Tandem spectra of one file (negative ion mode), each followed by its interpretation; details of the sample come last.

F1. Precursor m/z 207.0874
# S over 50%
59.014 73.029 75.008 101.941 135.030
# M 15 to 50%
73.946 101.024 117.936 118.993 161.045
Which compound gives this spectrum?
The ion is C8H15O6-. The spectrum may be mixed. Eluted at 5.0 min. Energy setting: 35.
Fragment ions: 59.014 C2H3O2-; 73.029 C3H5O2-; 75.008 C2H3O3-; 101.024 C4H5O3-; 135.030 C4H7O5-; 161.045 C6H9O5-

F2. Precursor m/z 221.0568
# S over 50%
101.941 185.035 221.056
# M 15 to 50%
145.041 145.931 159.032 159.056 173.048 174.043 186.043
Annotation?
Best ion formula, uncertain: C10H9N2O4-. Eluted at 7.8 min. Energy setting: 35.
Ranked candidates for C10H10N2O4 [M-H]-: dioxydine, [O-][n+]1c(CO)c(CO)[n+]([O-])c2ccccc21 (0.11); O=C(C=Cc1cccc(C(=O)NO)c1)NO (0.03); not listed (0.86)
Fragment ions: 145.041 C8H5N2O-; 159.032 C9H5NO2-•; 159.056 C9H7N2O-; 174.043 C9H6N2O2-•; 186.043 C10H6N2O2-•; 221.056 precursor

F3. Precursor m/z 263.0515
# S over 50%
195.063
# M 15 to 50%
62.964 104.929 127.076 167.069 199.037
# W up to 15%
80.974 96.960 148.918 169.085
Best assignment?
No confident formula. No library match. Eluted at 7.8 min. Energy setting: 35.

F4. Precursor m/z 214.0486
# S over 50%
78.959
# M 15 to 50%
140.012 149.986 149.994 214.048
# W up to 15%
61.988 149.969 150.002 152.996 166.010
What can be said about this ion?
The ion is C10H9NNaO3-. Another ion of the same compound would help confirm this. Some main peaks are unassigned, so the spectrum may be mixed. Eluted at 7.9 min. Energy setting: 35.

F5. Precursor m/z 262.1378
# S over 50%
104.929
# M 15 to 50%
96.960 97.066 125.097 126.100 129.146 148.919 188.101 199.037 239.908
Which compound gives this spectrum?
The ion is C12H21O6-. The selected precursor is its M+1 isotope peak. Eluted at 8.2 min. Energy setting: 35.

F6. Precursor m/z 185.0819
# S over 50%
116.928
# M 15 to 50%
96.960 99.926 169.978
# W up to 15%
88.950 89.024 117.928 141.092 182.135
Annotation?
No confident formula. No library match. The spectrum may be mixed. Eluted at 8.2 min. Energy setting: 35.

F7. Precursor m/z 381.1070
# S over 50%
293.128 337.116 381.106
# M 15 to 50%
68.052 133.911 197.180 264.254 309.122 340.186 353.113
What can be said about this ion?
Best ion formula, uncertain: C18H18N2NaO6-. Another ion of the same compound would help confirm this. Eluted at 8.5 min. Energy setting: 35.

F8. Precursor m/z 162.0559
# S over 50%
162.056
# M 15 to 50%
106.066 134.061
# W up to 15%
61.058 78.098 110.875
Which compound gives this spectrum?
Ion C9H8NO2-, likely [M-H]- of C9H9NO2; structure open. Eluted at 8.6 min. Energy setting: 35.
Fragment ions: 106.066 C7H8N-; 134.061 C8H8NO-; 162.056 precursor

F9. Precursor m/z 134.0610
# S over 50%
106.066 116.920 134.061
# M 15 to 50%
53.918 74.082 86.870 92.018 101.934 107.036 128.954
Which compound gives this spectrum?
The ion is C8H8NO-. May be an in-source fragment. Some main peaks are unassigned, so the spectrum may be mixed. Eluted at 8.7 min. Energy setting: 35.

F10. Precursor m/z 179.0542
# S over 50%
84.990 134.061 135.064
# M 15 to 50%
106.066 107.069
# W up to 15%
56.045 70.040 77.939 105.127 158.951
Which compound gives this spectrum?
The ion is C9H8NO3-. The selected precursor is its M+1 isotope peak. Eluted at 8.7 min. Energy setting: 35.

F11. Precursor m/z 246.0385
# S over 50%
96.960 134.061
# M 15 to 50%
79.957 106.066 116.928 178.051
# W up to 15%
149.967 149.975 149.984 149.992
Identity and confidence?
Ion C10H9NNaO5-, likely [M-H+HCOONa]- of C9H9NO3; structure open. Another ion of the same compound would help confirm this. Eluted at 8.7 min. Energy setting: 35.
Fragment ions: 106.066 C7H8N-; 134.061 C8H8NO-; 178.051 C9H8NO3-

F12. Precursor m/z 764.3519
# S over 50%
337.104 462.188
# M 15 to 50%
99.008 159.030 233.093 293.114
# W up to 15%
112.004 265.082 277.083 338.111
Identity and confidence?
No confident formula. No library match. Eluted at 8.8 min. Energy setting: 35.

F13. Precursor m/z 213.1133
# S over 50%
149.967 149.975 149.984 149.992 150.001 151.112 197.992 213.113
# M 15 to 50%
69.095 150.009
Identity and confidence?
The ion is C11H17O4-. A better scan would help confirm this. Some main peaks are unassigned, so the spectrum may be mixed. Eluted at 8.9 min. Energy setting: 35.

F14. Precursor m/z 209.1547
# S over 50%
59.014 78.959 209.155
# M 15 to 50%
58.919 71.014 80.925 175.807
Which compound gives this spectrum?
Ion C13H21O2-, likely [M-H]- of C13H22O2; structure open. The spectrum may be mixed. Eluted at 9.4 min. Energy setting: 35.

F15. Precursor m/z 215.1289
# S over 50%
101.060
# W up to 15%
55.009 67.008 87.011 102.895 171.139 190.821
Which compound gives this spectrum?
Ion C11H19O4-, likely [M-H]- of C11H20O4; structure open. Eluted at 9.8 min. Energy setting: 35.
Fragment ions: 101.060 C5H9O2-

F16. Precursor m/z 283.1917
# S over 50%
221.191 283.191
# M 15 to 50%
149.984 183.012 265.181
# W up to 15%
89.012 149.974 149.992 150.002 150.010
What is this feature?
The ion is C16H27O4-. Eluted at 10.1 min. Energy setting: 35.

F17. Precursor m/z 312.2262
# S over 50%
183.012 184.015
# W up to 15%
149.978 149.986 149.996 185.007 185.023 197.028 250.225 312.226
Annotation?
The ion is C18H31O4-. The selected precursor is its M+1 isotope peak. The spectrum may be mixed. Eluted at 10.6 min. Energy setting: 35.

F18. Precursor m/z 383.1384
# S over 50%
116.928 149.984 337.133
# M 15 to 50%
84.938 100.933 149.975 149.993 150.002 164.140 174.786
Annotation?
Losses from the precursor: CH2O2 to 337.133. No confident formula. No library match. Eluted at 10.8 min. Energy setting: 35.

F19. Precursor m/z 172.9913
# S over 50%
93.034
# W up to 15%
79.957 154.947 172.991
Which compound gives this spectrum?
Tentatively Phenylsulfate, O=S(=O)(O)Oc1ccccc1 (C6H6O4S, [M-H]-). The spectrum may be mixed. Eluted at 12.0 min. Energy setting: 35.
Ranked candidates for C6H6O4S [M-H]-: Phenylsulfate, O=S(=O)(O)Oc1ccccc1 (0.50); not listed (0.50)
Fragment ions: 93.034 C6H5O-; 172.991 precursor

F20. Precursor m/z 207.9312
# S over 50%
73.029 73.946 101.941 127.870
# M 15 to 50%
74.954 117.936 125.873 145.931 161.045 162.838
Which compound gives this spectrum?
Likely inorganic or metal-containing ion. Eluted at 12.6 min. Energy setting: 35.

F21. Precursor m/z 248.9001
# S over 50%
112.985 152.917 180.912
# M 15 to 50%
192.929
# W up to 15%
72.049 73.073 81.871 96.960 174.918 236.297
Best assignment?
Likely inorganic or metal-containing ion. The spectrum may be mixed. Eluted at 13.5 min. Energy setting: 35.

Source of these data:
Source: Homo sapiens
MS platform: Thermo Fusion Tribrid Orbitrap
Sample: treatment: none (non-IBD control); clinical group: non-IBD control; material: colon biopsy; chromatography: Reversed phase; ACQUITY UPLC CSH C18 (100 x 1 mm, 1.7 um); sample source: Biopsy; factor: Control
Project: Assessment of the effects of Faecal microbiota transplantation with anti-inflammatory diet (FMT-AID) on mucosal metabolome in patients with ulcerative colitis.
